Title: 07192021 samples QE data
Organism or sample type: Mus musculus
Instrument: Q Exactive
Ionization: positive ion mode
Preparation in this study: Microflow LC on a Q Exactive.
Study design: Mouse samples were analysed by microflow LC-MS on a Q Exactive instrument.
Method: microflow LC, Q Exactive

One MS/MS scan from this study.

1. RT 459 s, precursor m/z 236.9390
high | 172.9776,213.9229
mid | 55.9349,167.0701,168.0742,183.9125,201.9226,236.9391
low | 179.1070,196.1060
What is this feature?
Reads as iron adduct ion (FeC4H7NO5S+). (p = 0.72)
